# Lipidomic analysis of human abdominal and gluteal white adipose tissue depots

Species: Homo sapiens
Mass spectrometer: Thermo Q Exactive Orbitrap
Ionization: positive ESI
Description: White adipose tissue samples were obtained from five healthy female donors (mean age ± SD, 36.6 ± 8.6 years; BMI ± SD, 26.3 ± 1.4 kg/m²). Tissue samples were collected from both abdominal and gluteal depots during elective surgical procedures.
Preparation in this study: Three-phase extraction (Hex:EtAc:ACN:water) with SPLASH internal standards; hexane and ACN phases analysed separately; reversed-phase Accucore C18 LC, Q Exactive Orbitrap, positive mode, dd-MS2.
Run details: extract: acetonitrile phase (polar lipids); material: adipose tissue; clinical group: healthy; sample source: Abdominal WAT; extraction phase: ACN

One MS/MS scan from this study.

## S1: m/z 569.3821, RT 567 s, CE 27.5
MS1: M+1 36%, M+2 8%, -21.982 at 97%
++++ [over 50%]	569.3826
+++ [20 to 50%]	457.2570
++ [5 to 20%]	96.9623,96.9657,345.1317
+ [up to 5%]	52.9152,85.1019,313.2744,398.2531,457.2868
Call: C33H54NaO6+; most likely C33H54O6 as [M+Na]+. No structure assigned. Likely class: Benzene and substituted derivatives. This scan alone may not settle the call. (p = 0.93).
Peak assignments: 569.3826 = C33H54NaO6+ precursor; 457.2570 = C25H38NaO6+ (C8H16 lost); 345.1317 = C17H22NaO6+; 313.2744 = C19H37O3+; 85.1019 = C6H13+
Possible structures for C33H54O6 [M+Na]+ (probability): Tris(2-ethylhexyl)trimellitate, CCCCC(CC)COC(=O)c1ccc(C(=O)OCC(CC)CCCC)c(C(=O)OCC(CC)CCCC)c1 (17%); trioctyl benzene-1,2,4-tricarboxylate, CCCCCCCCOC(=O)c1ccc(C(=O)OCCCCCCCC)c(C(=O)OCCCCCCCC)c1 (16%); trioctan-2-yl benzene-1,2,4-tricarboxylate, CCCCCCC(C)OC(=O)c1ccc(C(=O)OC(C)CCCCCC)c(C(=O)OC(C)CCCCCC)c1 (7%); tris(6-methylheptyl) benzene-1,2,4-tricarboxylate, CC(C)CCCCCOC(=O)c1ccc(C(=O)OCCCCCC(C)C)c(C(=O)OCCCCCC(C)C)c1 (6%); other (54%)
